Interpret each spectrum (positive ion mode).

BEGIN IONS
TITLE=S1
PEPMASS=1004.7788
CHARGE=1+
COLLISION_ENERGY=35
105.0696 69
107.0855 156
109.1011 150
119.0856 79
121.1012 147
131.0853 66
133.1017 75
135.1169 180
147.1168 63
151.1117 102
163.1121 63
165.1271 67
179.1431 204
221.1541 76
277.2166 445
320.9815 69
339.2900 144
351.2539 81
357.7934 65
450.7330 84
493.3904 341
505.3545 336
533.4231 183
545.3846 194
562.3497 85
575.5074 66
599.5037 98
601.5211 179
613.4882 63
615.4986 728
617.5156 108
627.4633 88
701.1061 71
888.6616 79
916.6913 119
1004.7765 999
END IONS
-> Small ions: 163.1121 C11H15O+, 151.1117 C10H15O+, 147.1168 C11H15+, 131.0853 C10H11+, 119.0856 C9H11+, 109.1011 C8H13+, 107.0855 C8H11+, 105.0696 C8H9+. Eluted at 7.6 min.

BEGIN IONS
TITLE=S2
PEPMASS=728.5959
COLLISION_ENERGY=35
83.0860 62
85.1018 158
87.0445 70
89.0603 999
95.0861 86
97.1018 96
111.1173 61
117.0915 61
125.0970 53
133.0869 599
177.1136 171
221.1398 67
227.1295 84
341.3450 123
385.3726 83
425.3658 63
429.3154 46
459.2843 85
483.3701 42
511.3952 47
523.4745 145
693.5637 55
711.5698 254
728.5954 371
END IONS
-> Neutral losses: NH3 to 711.5698. Small ions: 117.0915 C6H13O2+, 111.1173 C8H15+, 97.1018 C7H13+, 95.0861 C7H11+, 89.0603 C4H9O2+, 87.0445 C4H7O2+, 85.1018 C6H13+, 83.0860 C6H11+. Eluted at 7.6 min.

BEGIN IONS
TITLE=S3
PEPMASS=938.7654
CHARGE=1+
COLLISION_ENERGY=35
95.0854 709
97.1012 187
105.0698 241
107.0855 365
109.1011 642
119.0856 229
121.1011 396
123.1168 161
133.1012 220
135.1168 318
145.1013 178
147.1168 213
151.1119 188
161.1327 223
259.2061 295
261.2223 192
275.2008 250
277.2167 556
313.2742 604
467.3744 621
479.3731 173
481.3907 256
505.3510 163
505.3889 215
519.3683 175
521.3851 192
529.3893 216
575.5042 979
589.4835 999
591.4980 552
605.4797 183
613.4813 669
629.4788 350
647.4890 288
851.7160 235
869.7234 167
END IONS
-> Small ions: 161.1327 C12H17+, 151.1119 C10H15O+, 147.1168 C11H15+, 145.1013 C11H13+, 123.1168 C9H15+, 119.0856 C9H11+, 109.1011 C8H13+, 107.0855 C8H11+, 105.0698 C8H9+, 97.1012 C7H13+, 95.0854 C7H11+. Eluted at 7.6 min.

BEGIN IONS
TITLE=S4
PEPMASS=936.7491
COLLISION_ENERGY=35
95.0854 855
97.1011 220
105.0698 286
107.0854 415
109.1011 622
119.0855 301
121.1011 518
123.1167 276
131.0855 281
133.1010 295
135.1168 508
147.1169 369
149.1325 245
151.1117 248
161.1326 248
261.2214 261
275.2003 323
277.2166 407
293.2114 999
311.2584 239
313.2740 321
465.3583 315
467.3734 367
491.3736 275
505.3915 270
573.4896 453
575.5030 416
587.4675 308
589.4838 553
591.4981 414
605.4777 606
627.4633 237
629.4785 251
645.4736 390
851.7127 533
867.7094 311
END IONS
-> Small ions: 161.1326 C12H17+, 151.1117 C10H15O+, 149.1325 C11H17+, 147.1169 C11H15+, 131.0855 C10H11+, 123.1167 C9H15+, 119.0855 C9H11+, 109.1011 C8H13+, 107.0854 C8H11+, 105.0698 C8H9+, 97.1011 C7H13+, 95.0854 C7H11+. Eluted at 7.6 min.

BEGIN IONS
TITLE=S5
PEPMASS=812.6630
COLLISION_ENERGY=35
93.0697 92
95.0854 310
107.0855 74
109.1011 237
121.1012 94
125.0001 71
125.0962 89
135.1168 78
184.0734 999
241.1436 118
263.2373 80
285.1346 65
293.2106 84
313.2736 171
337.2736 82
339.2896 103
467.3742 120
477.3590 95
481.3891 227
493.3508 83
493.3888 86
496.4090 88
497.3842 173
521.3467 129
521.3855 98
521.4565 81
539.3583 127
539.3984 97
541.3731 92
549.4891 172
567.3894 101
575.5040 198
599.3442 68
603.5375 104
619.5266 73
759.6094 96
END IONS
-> Small ions: 125.0962 C8H13O+, 109.1011 C8H13+, 107.0855 C8H11+, 95.0854 C7H11+, 93.0697 C7H9+. Eluted at 7.6 min.

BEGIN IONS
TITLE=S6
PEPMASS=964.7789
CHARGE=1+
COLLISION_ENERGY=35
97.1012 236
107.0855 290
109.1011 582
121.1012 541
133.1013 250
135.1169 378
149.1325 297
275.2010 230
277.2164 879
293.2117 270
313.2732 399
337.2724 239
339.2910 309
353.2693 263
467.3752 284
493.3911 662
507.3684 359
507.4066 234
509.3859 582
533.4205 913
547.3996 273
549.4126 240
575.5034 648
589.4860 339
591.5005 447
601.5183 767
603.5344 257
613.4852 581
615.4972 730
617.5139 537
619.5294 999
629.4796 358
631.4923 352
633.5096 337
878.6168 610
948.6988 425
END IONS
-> Small ions: 149.1325 C11H17+, 109.1011 C8H13+, 107.0855 C8H11+, 97.1012 C7H13+. Eluted at 7.6 min.

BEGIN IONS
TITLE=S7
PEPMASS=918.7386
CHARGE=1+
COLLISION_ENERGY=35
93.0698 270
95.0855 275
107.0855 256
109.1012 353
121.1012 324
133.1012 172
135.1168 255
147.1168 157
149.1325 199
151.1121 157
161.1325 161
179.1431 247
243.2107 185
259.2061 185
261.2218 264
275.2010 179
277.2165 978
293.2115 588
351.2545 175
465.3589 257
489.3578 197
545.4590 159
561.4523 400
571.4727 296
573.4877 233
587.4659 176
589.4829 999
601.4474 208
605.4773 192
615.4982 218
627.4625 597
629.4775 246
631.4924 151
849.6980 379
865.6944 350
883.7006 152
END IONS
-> Best ion formula, uncertain: C55H100NO9+. Eluted at 7.6 min.
Annotated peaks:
  883.7006: C55H95O8+ loss of H2O + NH3
  865.6944: C55H93O7+ loss of 2 H2O + NH3
  631.4924: C39H67O6+
  629.4775: C39H65O6+
  615.4982: C39H67O5+
  605.4773: C37H65O6+
  601.4474: C37H61O6+
  589.4829: C37H65O5+
  587.4659: C37H63O5+
  573.4877: C37H65O4+
  571.4727: C37H63O4+
  561.4523: C35H61O5+
  489.3578: C30H49O5+
  465.3589: C28H49O5+
  351.2545: C21H35O4+
  293.2115: C18H29O3+
  277.2165: C18H29O2+
  275.2010: C18H27O2+
  261.2218: C18H29O+
  259.2061: C18H27O+
  243.2107: C18H27+
  179.1431: C12H19O+
  161.1325: C12H17+
  151.1121: C10H15O+
  149.1325: C11H17+
  147.1168: C11H15+
  109.1012: C8H13+
  107.0855: C8H11+
  95.0855: C7H11+
  93.0698: C7H9+

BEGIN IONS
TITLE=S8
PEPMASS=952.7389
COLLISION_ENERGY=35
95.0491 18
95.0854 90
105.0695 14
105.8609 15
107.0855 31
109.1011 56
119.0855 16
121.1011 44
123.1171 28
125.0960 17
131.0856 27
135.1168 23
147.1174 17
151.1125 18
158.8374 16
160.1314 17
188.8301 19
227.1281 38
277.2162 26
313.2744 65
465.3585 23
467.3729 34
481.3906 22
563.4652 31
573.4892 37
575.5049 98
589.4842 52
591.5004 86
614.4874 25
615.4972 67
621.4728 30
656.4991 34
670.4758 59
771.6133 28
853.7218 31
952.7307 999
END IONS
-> Small ions: 151.1125 C10H15O+, 147.1174 C11H15+, 131.0856 C10H11+, 125.0960 C8H13O+, 123.1171 C9H15+, 119.0855 C9H11+, 109.1011 C8H13+, 107.0855 C8H11+, 105.0695 C8H9+, 95.0854 C7H11+, 95.0491 C6H7O+. Eluted at 7.6 min.

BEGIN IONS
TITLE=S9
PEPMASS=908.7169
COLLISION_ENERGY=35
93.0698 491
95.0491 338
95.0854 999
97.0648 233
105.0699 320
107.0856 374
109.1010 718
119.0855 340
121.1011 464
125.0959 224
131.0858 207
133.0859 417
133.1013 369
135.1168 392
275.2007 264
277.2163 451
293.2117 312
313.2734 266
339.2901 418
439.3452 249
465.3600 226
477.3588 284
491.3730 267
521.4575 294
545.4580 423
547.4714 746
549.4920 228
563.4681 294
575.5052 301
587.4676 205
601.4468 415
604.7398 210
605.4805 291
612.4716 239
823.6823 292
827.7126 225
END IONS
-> Small ions: 131.0858 C10H11+, 125.0959 C8H13O+, 119.0855 C9H11+, 109.1010 C8H13+, 107.0856 C8H11+, 105.0699 C8H9+, 97.0648 C6H9O+, 95.0854 C7H11+, 95.0491 C6H7O+, 93.0698 C7H9+. Eluted at 7.6 min.

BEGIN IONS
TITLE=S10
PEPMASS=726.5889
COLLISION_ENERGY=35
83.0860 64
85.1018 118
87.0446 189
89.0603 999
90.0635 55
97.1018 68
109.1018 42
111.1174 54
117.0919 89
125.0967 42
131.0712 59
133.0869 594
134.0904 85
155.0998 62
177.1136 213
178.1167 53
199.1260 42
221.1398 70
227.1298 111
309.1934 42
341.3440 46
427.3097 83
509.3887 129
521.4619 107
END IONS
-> Small ions: 111.1174 C8H15+, 97.1018 C7H13+, 89.0603 C4H9O2+, 87.0446 C4H7O2+, 85.1018 C6H13+, 83.0860 C6H11+. The spectrum may be mixed. Eluted at 7.6 min.

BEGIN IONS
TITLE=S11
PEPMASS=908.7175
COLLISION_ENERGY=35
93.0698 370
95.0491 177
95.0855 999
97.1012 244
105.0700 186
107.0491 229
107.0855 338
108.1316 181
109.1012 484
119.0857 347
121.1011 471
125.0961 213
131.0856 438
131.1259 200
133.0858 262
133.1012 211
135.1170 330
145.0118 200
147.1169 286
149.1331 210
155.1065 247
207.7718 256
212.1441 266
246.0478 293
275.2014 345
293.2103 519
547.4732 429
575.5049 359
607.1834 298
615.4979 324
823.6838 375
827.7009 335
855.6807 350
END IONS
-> Small ions: 155.1065 C9H15O2+, 149.1331 C11H17+, 147.1169 C11H15+, 131.0856 C10H11+, 125.0961 C8H13O+, 119.0857 C9H11+, 109.1012 C8H13+, 107.0855 C8H11+, 107.0491 C7H7O+, 105.0700 C8H9+, 97.1012 C7H13+, 95.0855 C7H11+, 95.0491 C6H7O+, 93.0698 C7H9+. Eluted at 7.6 min.

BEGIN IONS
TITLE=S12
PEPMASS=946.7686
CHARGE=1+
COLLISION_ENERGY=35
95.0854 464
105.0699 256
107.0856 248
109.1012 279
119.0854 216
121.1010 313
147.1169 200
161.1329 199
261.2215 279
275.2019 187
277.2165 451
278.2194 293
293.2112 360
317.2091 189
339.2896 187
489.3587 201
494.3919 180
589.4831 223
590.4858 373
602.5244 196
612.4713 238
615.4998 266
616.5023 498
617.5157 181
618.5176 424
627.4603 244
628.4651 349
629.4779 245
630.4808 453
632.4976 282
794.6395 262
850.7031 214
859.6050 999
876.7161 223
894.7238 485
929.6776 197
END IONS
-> Best ion formula, uncertain: C57H104NO9+. A better scan would help confirm this. Confidence 0.70. Eluted at 7.6 min.
Annotated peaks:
  876.7161: C57H96O6+•
  850.7031: C55H94O6+•
  629.4779: C39H65O6+
  617.5157: C39H69O5+
  615.4998: C39H67O5+
  602.5244: C39H70O4+•
  589.4831: C37H65O5+
  494.3919: C37H50+•
  489.3587: C30H49O5+
  339.2896: C21H39O3+
  293.2112: C18H29O3+
  277.2165: C18H29O2+
  261.2215: C18H29O+
  161.1329: C12H17+
  147.1169: C11H15+
  119.0854: C9H11+
  109.1012: C8H13+
  107.0856: C8H11+
  105.0699: C8H9+
  95.0854: C7H11+

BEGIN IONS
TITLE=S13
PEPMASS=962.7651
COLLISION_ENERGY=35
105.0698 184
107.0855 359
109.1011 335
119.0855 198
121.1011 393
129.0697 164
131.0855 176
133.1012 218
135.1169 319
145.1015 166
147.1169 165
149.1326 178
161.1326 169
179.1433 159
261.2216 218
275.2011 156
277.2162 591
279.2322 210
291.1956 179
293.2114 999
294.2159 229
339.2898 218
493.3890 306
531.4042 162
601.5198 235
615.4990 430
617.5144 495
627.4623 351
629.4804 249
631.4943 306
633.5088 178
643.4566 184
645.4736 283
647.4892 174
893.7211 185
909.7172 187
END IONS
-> Best ion formula, uncertain: C57H104NO10+. This ion alone may not settle the call. Confidence 0.53. Eluted at 7.6 min.
Annotated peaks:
  909.7172: C57H97O8+ loss of 2 H2O + NH3
  647.4892: C39H67O7+
  645.4736: C39H65O7+
  633.5088: C39H69O6+
  631.4943: C39H67O6+
  629.4804: C39H65O6+
  617.5144: C39H69O5+
  615.4990: C39H67O5+
  601.5198: C39H69O4+
  531.4042: C33H55O5+
  493.3890: C30H53O5+
  339.2898: C21H39O3+
  293.2114: C18H29O3+
  291.1956: C18H27O3+
  279.2322: C18H31O2+
  277.2162: C18H29O2+
  275.2011: C18H27O2+
  261.2216: C18H29O+
  179.1433: C12H19O+
  161.1326: C12H17+
  149.1326: C11H17+
  147.1169: C11H15+
  145.1015: C11H13+
  131.0855: C10H11+
  129.0697: C10H9+
  119.0855: C9H11+
  109.1011: C8H13+
  107.0855: C8H11+
  105.0698: C8H9+

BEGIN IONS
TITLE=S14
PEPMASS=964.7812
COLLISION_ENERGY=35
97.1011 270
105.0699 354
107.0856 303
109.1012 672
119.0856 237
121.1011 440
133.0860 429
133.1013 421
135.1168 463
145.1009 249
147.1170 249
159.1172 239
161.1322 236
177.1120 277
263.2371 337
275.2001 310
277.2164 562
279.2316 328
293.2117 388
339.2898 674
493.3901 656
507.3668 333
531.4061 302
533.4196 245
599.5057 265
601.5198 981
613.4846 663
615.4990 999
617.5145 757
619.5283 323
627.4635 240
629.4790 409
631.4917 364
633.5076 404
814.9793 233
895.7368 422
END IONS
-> Small ions: 161.1322 C12H17+, 159.1172 C12H15+, 147.1170 C11H15+, 145.1009 C11H13+, 119.0856 C9H11+, 109.1012 C8H13+, 107.0856 C8H11+, 105.0699 C8H9+, 97.1011 C7H13+. Eluted at 7.6 min.

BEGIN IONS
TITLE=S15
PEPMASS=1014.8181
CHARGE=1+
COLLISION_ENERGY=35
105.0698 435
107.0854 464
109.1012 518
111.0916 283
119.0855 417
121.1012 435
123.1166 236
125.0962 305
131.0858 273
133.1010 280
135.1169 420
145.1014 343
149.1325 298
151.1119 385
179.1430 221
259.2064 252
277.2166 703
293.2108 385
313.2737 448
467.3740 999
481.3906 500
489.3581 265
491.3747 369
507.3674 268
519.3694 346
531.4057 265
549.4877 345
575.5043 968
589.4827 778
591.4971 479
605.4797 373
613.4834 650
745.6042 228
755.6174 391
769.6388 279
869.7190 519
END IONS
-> Small ions: 151.1119 C10H15O+, 149.1325 C11H17+, 145.1014 C11H13+, 131.0858 C10H11+, 125.0962 C8H13O+, 123.1166 C9H15+, 119.0855 C9H11+, 111.0916 C6H11N2+, 109.1012 C8H13+, 107.0854 C8H11+, 105.0698 C8H9+. Eluted at 7.6 min.

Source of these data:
Organism: Homo sapiens
Instrument: Obitrap ID-X Tribrid
Run details: material: tibial bone; decomposition stage: Fresh; method: reversed-phase C18, positive ESI, lipidomics; clinical group: deceased body donor; time: 2-10 days (fresh, pre-placement)
Dataset: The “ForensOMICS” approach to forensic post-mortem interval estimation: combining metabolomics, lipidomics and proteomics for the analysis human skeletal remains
